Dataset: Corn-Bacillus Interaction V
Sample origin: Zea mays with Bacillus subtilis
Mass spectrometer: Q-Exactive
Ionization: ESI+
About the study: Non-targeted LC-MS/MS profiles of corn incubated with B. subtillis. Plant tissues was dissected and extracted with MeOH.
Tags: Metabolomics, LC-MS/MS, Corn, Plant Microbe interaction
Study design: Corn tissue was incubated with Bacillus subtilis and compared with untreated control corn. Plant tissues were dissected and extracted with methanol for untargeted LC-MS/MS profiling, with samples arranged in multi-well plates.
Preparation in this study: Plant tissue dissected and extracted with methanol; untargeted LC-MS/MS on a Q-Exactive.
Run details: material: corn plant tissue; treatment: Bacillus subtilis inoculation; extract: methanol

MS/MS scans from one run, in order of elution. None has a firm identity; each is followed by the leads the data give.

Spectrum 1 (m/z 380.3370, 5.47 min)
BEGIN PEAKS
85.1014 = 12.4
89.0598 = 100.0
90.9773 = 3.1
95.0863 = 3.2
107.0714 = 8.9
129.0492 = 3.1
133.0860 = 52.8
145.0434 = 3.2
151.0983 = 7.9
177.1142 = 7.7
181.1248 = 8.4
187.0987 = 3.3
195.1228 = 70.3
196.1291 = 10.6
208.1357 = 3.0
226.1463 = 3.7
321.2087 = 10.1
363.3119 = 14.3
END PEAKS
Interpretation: Tentatively 3,6,9,12-Tetraoxatetracosan-1-ol, CCCCCCCCCCCCOCCOCCOCCOCCO or a related isomer (C20H42O5, [M+NH4]+). Confidence 0.68.
Annotated peaks: 85.1014 = C6H13+; 107.0714 = C4H11O3+; 195.1228 = C8H19O5+ (C12H27N lost); 363.3119 = C20H43O5+ (NH3 lost)
Candidates for C20H42O5 [M+NH4]+, with the chance of each: 3,6,9,12-Tetraoxatetracosan-1-ol, CCCCCCCCCCCCOCCOCCOCCOCCO: 0.68; 2-[2-[2-(2-dodecan-2-yloxyethoxy)ethoxy]ethoxy]ethanol, CCCCCCCCCCC(C)OCCOCCOCCOCCO: 0.09; 2-[2-[2-(2-dodecan-3-yloxyethoxy)ethoxy]ethoxy]ethanol, CCCCCCCCCC(CC)OCCOCCOCCOCCO: 0.06; other: 0.17

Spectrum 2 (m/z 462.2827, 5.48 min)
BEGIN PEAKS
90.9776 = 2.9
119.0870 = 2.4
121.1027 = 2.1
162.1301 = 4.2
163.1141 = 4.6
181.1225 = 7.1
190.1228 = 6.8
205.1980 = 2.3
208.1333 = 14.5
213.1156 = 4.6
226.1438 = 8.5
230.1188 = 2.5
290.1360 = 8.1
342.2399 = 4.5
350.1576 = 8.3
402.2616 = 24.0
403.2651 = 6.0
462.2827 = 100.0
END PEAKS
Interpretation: Likely formula C24H41NO6 ([M+Na]+, ion C24H41NNaO6+). This scan alone may not settle the call. Confidence 0.77.
Annotated peaks: 181.1225 = C11H17O2+; 190.1228 = C12H16NO+; 208.1333 = C12H18NO2+; 213.1156 = C14H15NO+•; 226.1438 = C12H20NO3+; 230.1188 = C14H16NO2+; 290.1360 = C14H21NNaO4+ (C10H20O2 lost); 342.2399 = C20H33NNaO2+ (C4H8O4 lost); 350.1576 = C16H25NNaO6+ (C8H16 lost); 402.2616 = C22H37NNaO4+ (C2H4O2 lost); 462.2827 = C24H41NNaO6+ (precursor)

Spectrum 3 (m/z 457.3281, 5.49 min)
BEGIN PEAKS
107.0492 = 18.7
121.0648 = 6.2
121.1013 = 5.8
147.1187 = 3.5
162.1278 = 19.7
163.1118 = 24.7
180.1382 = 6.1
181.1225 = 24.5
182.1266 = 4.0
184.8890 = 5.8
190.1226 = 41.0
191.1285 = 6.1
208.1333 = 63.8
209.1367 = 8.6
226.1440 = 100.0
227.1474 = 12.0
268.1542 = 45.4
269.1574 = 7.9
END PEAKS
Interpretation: Best ion formula, uncertain: C24H45N2O6+. Another ion of the same compound would help confirm this. Confidence 0.83.
Annotated peaks: 107.0492 = C7H7O+; 121.0648 = C8H9O+; 121.1013 = C9H13+; 162.1278 = C11H16N+; 163.1118 = C11H15O+; 180.1382 = C11H18NO+; 181.1225 = C11H17O2+; 190.1226 = C12H16NO+; 208.1333 = C12H18NO2+; 226.1440 = C12H20NO3+; 268.1542 = C14H22NO4+ (C10H23NO2 lost)

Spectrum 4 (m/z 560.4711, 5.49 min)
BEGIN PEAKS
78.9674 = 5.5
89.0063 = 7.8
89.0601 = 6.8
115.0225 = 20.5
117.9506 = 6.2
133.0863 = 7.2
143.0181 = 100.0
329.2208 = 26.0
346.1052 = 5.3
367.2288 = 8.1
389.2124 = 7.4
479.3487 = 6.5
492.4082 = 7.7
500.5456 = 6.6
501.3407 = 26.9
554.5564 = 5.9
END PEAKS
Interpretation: Best ion formula, uncertain: C32H66NO4S+. This scan alone may not settle the call. Some main peaks are unassigned, so the spectrum may be mixed.

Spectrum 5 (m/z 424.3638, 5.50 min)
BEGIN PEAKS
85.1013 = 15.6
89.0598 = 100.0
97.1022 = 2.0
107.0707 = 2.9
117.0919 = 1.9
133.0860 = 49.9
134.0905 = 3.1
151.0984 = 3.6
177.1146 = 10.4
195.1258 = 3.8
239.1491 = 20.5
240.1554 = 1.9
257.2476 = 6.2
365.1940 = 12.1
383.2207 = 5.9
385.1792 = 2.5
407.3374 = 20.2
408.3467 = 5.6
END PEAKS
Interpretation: Likely Laureth-5, CCCCCCCCCCCCOCCOCCOCCOCCOCCO or a close isomer (C22H46O6, [M+NH4]+). Class: Organooxygen compounds. Confidence 0.81.
Annotated peaks: 85.1013 = C6H13+; 239.1491 = C10H23O6+ (C12H27N lost); 407.3374 = C22H47O6+ (NH3 lost)
Candidates for C22H46O6 [M+NH4]+, with the chance of each: Laureth-5, CCCCCCCCCCCCOCCOCCOCCOCCOCCO: 0.81; other: 0.19

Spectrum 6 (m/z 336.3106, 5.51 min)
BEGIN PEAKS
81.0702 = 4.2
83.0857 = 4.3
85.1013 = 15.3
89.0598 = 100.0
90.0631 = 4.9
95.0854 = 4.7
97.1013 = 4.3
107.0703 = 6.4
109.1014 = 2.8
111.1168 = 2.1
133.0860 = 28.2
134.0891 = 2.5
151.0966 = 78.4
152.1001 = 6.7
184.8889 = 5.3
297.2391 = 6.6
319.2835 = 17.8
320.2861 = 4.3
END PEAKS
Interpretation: Likely Triethylene Glycol Monododecyl Ether, CCCCCCCCCCCCOCCOCCOCCO or a close isomer (C18H38O4, [M+NH4]+). Confidence 0.71.
Annotated peaks: 81.0702 = C6H9+; 83.0857 = C6H11+; 85.1013 = C6H13+; 95.0854 = C7H11+; 97.1013 = C7H13+; 107.0703 = C4H11O3+; 151.0966 = C6H15O4+ (C12H27N lost); 319.2835 = C18H39O4+ (NH3 lost)
Candidates for C18H38O4 [M+NH4]+, with the chance of each: Triethylene Glycol Monododecyl Ether, CCCCCCCCCCCCOCCOCCOCCO: 0.71; 2-[2-[2-(10-methylundecoxy)ethoxy]ethoxy]ethanol, CC(C)CCCCCCCCCOCCOCCOCCO: 0.06; 2-[2-[2-(3-methylundecoxy)ethoxy]ethoxy]ethanol, CCCCCCCCC(C)CCOCCOCCOCCO: 0.05; 2-[2-[2-(9-methylundecoxy)ethoxy]ethoxy]ethanol, CCC(C)CCCCCCCCOCCOCCOCCO: 0.04; 2-[2-[2-(5-methylundecoxy)ethoxy]ethoxy]ethanol, CCCCCCC(C)CCCCOCCOCCOCCO: 0.03; other: 0.11

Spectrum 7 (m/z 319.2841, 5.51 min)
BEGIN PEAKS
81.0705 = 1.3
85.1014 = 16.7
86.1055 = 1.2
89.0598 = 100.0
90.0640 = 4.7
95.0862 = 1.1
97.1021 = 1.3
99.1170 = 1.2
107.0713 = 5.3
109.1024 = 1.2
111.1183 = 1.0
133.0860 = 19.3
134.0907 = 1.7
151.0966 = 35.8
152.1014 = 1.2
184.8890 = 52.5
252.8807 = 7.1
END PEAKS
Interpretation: Tentatively Triethylene Glycol Monododecyl Ether, CCCCCCCCCCCCOCCOCCOCCO or a related isomer (C18H38O4, [M+H]+). Class: Organooxygen compounds. Confidence 0.69.
Annotated peaks: 85.1014 = C6H13+; 107.0713 = C4H11O3+; 151.0966 = C6H15O4+ (C12H24 lost)
Candidates for C18H38O4 [M+H]+, with the chance of each: Triethylene Glycol Monododecyl Ether, CCCCCCCCCCCCOCCOCCOCCO: 0.69; other: 0.31

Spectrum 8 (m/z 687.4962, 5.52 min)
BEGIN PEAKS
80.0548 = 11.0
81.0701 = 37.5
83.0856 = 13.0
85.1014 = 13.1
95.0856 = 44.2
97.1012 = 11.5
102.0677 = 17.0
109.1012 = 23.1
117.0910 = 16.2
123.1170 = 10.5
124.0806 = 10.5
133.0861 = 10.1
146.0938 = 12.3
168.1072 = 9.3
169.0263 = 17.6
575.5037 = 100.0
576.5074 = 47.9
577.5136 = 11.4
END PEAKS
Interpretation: Likely formula C38H71O8P ([M+H]+, ion C38H72O8P+). Confidence 0.85.
Annotated peaks: 81.0701 = C6H9+; 83.0856 = C6H11+; 85.1014 = C6H13+; 95.0856 = C7H11+; 97.1012 = C7H13+; 109.1012 = C8H13+; 117.0910 = C6H13O2+; 123.1170 = C9H15+; 169.0263 = C4H10O5P+; 575.5037 = C37H67O4+ (CH5O4P lost)
Candidates for C38H71O8P [M+H]+, with the chance of each: CCCCCC=CCC=CCCCCCCCC(=O)OC(COC(=O)CCCCCCCCCCCCCCC)COP(=O)(O)OC: 0.21; CCCCCCCC=CCCCCCCCC(=O)OCC(COP(=O)(O)OC)OC(=O)CCCCCCCC=CCCCCCCC: 0.05; other: 0.74

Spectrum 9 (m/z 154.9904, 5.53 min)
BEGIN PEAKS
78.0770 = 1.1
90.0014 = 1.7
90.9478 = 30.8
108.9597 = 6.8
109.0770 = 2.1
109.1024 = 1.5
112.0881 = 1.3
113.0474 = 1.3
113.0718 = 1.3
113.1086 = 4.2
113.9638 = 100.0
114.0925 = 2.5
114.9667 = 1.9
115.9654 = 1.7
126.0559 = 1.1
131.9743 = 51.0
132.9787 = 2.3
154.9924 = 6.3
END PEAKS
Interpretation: Likely inorganic or metal-containing ion. Confidence 0.80.

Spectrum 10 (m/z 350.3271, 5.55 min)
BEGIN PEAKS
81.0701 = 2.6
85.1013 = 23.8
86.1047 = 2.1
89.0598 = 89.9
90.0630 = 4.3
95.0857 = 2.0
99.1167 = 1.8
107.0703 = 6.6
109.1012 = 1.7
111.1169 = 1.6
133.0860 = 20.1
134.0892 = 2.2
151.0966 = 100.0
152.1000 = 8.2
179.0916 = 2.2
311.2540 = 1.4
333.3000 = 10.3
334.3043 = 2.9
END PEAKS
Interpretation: Tentatively 2-[2-(2-tridecoxyethoxy)ethoxy]ethanol, CCCCCCCCCCCCCOCCOCCOCCO or a related isomer (C19H40O4, [M+NH4]+). Confidence 0.56.
Annotated peaks: 85.1013 = C6H13+; 107.0703 = C4H11O3+; 151.0966 = C6H15O4+ (C13H29N lost); 333.3000 = C19H41O4+ (NH3 lost)
Candidates for C19H40O4 [M+NH4]+, with the chance of each: 2-[2-(2-tridecoxyethoxy)ethoxy]ethanol, CCCCCCCCCCCCCOCCOCCOCCO: 0.56; 2-[2-[2-(11-methyldodecoxy)ethoxy]ethoxy]ethanol, CC(C)CCCCCCCCCCOCCOCCOCCO: 0.07; other: 0.37

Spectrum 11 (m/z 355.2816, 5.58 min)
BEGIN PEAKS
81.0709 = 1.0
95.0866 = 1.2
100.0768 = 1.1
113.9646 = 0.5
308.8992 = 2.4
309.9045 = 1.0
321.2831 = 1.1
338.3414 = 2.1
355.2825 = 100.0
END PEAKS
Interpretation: The ion is C21H39O4+. This scan alone may not settle the call.

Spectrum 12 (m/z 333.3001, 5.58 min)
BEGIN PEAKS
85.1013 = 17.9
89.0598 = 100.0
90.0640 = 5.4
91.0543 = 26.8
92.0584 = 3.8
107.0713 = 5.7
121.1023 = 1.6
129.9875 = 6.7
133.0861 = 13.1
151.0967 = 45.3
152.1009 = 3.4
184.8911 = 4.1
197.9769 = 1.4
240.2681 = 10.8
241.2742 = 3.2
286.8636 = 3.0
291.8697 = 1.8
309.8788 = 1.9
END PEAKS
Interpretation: Tentatively 2-[2-(2-tridecoxyethoxy)ethoxy]ethanol, CCCCCCCCCCCCCOCCOCCOCCO or a related isomer (C19H40O4, [M+H]+). Class: Organooxygen compounds. Confidence 0.62.
Annotated peaks: 85.1013 = C6H13+; 91.0543 = C7H7+; 107.0713 = C4H11O3+; 151.0967 = C6H15O4+ (C13H26 lost)
Candidates for C19H40O4 [M+H]+, with the chance of each: 2-[2-(2-tridecoxyethoxy)ethoxy]ethanol, CCCCCCCCCCCCCOCCOCCOCCO: 0.62; 2-[2-[2-(11-methyldodecoxy)ethoxy]ethoxy]ethanol, CC(C)CCCCCCCCCCOCCOCCOCCO: 0.04; other: 0.34

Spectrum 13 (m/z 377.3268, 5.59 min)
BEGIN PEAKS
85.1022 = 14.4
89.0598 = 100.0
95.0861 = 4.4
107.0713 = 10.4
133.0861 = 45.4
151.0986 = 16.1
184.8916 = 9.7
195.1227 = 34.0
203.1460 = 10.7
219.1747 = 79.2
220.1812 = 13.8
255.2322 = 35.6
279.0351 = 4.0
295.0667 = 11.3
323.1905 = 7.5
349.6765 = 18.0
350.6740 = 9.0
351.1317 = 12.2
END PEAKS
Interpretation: Likely formula C21H44O5 ([M+H]+, ion C21H45O5+). This scan alone may not settle the call. Confidence 0.92.
Annotated peaks: 85.1022 = C6H13+; 95.0861 = C7H11+; 107.0713 = C4H11O3+; 195.1227 = C8H19O5+ (C13H26 lost)
Candidates for C21H44O5 [M+H]+, with the chance of each: 2-[2-[2-(2-tridecoxyethoxy)ethoxy]ethoxy]ethanol, CCCCCCCCCCCCCOCCOCCOCCOCCO: 0.42; 2-[2-[2-[2-(11-methyldodecoxy)ethoxy]ethoxy]ethoxy]ethanol, CC(C)CCCCCCCCCCOCCOCCOCCOCCO: 0.03; other: 0.55

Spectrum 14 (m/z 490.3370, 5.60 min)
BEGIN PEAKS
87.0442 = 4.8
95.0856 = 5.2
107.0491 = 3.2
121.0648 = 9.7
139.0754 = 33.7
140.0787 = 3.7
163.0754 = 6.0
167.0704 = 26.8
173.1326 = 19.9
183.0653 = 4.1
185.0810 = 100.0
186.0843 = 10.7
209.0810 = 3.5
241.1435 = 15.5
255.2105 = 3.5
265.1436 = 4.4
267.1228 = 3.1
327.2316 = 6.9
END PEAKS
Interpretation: Likely formula C25H44O8 ([M+NH4]+, ion C25H48NO8+). Class: Carboxylic acids and derivatives. Confidence 0.89.
Annotated peaks: 87.0442 = C4H7O2+; 95.0856 = C7H11+; 121.0648 = C8H9O+; 139.0754 = C8H11O2+; 163.0754 = C10H11O2+; 167.0704 = C9H11O3+; 173.1326 = C13H17+; 183.0653 = C9H11O4+; 185.0810 = C9H13O4+; 241.1435 = C13H21O4+; 265.1436 = C15H21O4+; 327.2316 = C22H31O2+ (C3H17NO6 lost)

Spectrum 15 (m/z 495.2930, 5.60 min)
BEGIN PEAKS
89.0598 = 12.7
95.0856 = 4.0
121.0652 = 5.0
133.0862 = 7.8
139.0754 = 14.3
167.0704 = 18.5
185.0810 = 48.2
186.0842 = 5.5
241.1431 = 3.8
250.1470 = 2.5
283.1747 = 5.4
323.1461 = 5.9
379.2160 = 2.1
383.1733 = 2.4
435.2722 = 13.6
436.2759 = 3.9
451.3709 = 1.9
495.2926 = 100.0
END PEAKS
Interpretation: Likely formula C25H44O8 ([M+Na]+, ion C25H44NaO8+). Confidence 0.72.
Annotated peaks: 89.0598 = C4H9O2+; 95.0856 = C7H11+; 121.0652 = C8H9O+; 133.0862 = C6H13O3+; 139.0754 = C8H11O2+; 167.0704 = C9H11O3+; 185.0810 = C9H13O4+; 241.1431 = C13H21O4+; 283.1747 = C12H27O7+; 323.1461 = C15H24NaO6+ (C10H20O2 lost); 435.2722 = C23H40NaO6+ (C2H4O2 lost); 495.2926 = C25H44NaO8+ (precursor)

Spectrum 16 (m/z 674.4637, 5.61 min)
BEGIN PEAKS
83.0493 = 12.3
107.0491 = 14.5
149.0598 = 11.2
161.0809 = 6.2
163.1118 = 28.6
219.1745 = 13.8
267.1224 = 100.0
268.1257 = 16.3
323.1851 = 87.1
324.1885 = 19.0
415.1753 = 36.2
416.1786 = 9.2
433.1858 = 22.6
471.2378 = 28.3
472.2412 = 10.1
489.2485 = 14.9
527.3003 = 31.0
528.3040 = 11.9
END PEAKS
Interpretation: [M+NH4]+ of C39H60O8, probably CC(C)(C)c1cc(CCC(=O)OCC(CO)(CO)COC(=O)CCc2cc(C(C)(C)C)c(O)c(C(C)(C)C)c2)cc(C(C)(C)C)c1O. Class: Benzene and substituted derivatives. Confidence 0.76.
Annotated peaks: 83.0493 = C5H7O+; 107.0491 = C7H7O+ hydroxybenzyl; 149.0598 = C9H9O2+; 161.0809 = C7H13O4+; 163.1118 = C11H15O+; 219.1745 = C15H23O+; 267.1224 = C14H19O5+; 323.1851 = C18H27O5+; 433.1858 = C23H29O8+; 489.2485 = C27H37O8+ (C12H27N lost)
Candidates for C39H60O8 [M+NH4]+, with the chance of each: CC(C)(C)c1cc(CCC(=O)OCC(CO)(CO)COC(=O)CCc2cc(C(C)(C)C)c(O)c(C(C)(C)C)c2)cc(C(C)(C)C)c1O: 0.76; other: 0.24

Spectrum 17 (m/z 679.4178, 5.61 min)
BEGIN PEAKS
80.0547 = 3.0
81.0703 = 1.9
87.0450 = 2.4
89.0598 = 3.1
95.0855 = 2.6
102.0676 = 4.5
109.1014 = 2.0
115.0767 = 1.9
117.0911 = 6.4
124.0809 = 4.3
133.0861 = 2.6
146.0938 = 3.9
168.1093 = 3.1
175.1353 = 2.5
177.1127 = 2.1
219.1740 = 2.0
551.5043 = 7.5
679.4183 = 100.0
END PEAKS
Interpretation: The ion is C39H60NaO8+. Another ion of the same compound would help confirm this. Confidence 0.91.
Annotated peaks: 81.0703 = C6H9+; 87.0450 = C4H7O2+; 95.0855 = C7H11+; 109.1014 = C8H13+; 115.0767 = C6H11O2+; 117.0911 = C6H13O2+; 219.1740 = C15H23O+; 679.4183 = C39H60NaO8+ (precursor)

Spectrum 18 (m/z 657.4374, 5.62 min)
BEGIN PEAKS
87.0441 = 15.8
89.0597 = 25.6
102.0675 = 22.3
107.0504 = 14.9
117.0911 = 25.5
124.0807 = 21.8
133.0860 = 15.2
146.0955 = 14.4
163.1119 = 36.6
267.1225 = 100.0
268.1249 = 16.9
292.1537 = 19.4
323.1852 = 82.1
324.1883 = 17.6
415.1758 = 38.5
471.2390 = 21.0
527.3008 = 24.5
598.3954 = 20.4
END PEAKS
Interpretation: [M+H]+ of C39H60O8; best candidate, uncertain: CC(C)(C)c1cc(CCC(=O)OCC(CO)(CO)COC(=O)CCc2cc(C(C)(C)C)c(O)c(C(C)(C)C)c2)cc(C(C)(C)C)c1O. Confidence 0.65.
Annotated peaks: 87.0441 = C4H7O2+; 107.0504 = C7H7O+; 117.0911 = C6H13O2+; 163.1119 = C11H15O+; 267.1225 = C14H19O5+; 323.1852 = C18H27O5+; 415.1758 = C23H27O7+; 471.2390 = C27H35O7+ (C12H26O lost); 527.3008 = C31H43O7+ (C8H18O lost)
Candidates for C39H60O8 [M+H]+, with the chance of each: CC(C)(C)c1cc(CCC(=O)OCC(CO)(CO)COC(=O)CCc2cc(C(C)(C)C)c(O)c(C(C)(C)C)c2)cc(C(C)(C)C)c1O: 0.65; other: 0.35

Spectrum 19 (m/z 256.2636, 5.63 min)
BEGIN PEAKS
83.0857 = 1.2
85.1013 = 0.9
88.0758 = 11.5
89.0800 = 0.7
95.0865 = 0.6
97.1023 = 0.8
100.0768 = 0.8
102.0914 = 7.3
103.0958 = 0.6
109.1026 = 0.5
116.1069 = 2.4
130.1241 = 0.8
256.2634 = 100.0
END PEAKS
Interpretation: Likely Palmitamide, CCCCCCCCCCCCCCCC(N)=O or a close isomer (C16H33NO, [M+H]+). Confidence 0.78.
Annotated peaks: 83.0857 = C6H11+ (C10H23NO lost); 85.1013 = C6H13+ (C10H21NO lost); 88.0758 = C4H10NO+ (C12H24 lost); 95.0865 = C7H11+ (C9H23NO lost); 97.1023 = C7H13+ (C9H21NO lost); 100.0768 = C5H10NO+ (C11H24 lost); 102.0914 = C5H12NO+ (C11H22 lost); 116.1069 = C6H14NO+ (C10H20 lost); 256.2634 = C16H34NO+ (precursor)
Candidates for C16H33NO [M+H]+, with the chance of each: Palmitamide, CCCCCCCCCCCCCCCC(N)=O: 0.78; other: 0.22

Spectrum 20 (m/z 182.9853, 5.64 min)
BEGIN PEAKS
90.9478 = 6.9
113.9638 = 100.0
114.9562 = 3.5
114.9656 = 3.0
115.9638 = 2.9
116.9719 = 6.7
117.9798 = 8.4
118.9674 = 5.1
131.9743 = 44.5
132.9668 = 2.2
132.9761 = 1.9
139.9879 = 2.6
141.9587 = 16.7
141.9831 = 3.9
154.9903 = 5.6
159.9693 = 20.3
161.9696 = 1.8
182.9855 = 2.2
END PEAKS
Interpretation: Likely inorganic or metal-containing ion. Confidence 0.80.

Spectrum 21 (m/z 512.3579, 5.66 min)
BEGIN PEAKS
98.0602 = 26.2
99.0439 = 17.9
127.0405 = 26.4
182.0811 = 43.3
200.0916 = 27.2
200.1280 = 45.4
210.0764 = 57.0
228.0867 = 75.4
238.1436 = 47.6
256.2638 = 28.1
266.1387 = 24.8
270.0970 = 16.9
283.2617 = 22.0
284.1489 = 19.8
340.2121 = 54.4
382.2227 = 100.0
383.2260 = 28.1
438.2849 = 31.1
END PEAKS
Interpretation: Likely formula C28H49NO7 ([M+H]+, ion C28H50NO7+). This scan alone may not settle the call. Confidence 0.71.
Annotated peaks: 98.0602 = C5H8NO+; 99.0439 = C5H7O2+; 127.0405 = C9H5N+•; 182.0811 = C9H12NO3+; 200.0916 = C9H14NO4+; 200.1280 = C10H18NO3+; 210.0764 = C10H12NO4+; 228.0867 = C10H14NO5+; 238.1436 = C13H20NO3+; 256.2638 = C16H34NO+; 266.1387 = C14H20NO4+; 270.0970 = C12H16NO6+; 283.2617 = C18H35O2+; 284.1489 = C14H22NO5+; 340.2121 = C18H30NO5+ (C10H20O2 lost); 382.2227 = C20H32NO6+ (C8H18O lost); 438.2849 = C24H40NO6+ (C4H10O lost)

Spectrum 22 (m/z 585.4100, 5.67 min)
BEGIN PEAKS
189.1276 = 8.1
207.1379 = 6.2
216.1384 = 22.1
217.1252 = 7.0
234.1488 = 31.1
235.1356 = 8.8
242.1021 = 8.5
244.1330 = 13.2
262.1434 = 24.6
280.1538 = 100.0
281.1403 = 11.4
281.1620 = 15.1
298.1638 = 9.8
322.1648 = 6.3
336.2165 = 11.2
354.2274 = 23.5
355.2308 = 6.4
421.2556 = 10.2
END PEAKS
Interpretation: Tentative formulas, best first: C31H57N2O8+ (96% of fragment height).

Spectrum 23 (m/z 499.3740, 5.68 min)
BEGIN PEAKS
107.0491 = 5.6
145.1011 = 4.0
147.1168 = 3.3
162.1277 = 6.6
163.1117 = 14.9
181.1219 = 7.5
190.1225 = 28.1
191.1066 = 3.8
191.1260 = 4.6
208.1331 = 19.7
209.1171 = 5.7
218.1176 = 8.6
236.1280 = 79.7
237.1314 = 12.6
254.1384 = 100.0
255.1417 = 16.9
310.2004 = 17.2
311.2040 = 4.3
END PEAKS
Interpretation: Best ion formula, uncertain: C27H51N2O6+. Confidence 0.61.
Annotated peaks: 107.0491 = C7H7O+; 145.1011 = C11H13+; 162.1277 = C11H16N+; 163.1117 = C11H15O+; 181.1219 = C11H17O2+; 190.1225 = C12H16NO+; 208.1331 = C12H18NO2+; 209.1171 = C12H17O3+; 218.1176 = C13H16NO2+; 236.1280 = C13H18NO3+; 254.1384 = C13H20NO4+; 310.2004 = C17H28NO4+ (C10H23NO2 lost)

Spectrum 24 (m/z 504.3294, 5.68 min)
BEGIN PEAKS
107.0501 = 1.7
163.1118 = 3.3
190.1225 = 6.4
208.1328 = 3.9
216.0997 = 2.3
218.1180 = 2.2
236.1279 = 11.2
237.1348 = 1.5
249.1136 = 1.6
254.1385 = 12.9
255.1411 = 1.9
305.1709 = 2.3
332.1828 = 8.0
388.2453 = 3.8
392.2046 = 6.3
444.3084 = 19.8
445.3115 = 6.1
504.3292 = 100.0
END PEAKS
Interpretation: Best ion formula, uncertain: C27H47NNaO6+. Confidence 0.61.
Annotated peaks: 107.0501 = C7H7O+; 163.1118 = C11H15O+; 190.1225 = C12H16NO+; 208.1328 = C12H18NO2+; 216.0997 = C11H15NNaO2+; 218.1180 = C13H16NO2+; 236.1279 = C13H18NO3+; 237.1348 = C10H21O6+; 249.1136 = C14H17O4+; 254.1385 = C13H20NO4+; 305.1709 = C16H26NaO4+ (C11H21NO2 lost); 332.1828 = C17H27NNaO4+ (C10H20O2 lost); 388.2453 = C21H35NNaO4+ (C6H12O2 lost); 392.2046 = C19H31NNaO6+ (C8H16 lost); 444.3084 = C25H43NNaO4+ (C2H4O2 lost); 504.3292 = C27H47NNaO6+ (precursor)

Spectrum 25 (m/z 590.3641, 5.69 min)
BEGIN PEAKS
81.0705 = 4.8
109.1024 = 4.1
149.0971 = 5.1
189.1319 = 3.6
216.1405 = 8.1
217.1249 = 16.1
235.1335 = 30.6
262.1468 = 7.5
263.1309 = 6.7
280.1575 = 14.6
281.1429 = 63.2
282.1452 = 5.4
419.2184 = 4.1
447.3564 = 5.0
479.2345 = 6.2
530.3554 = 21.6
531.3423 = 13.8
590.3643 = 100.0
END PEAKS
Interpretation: No confident match or formula.
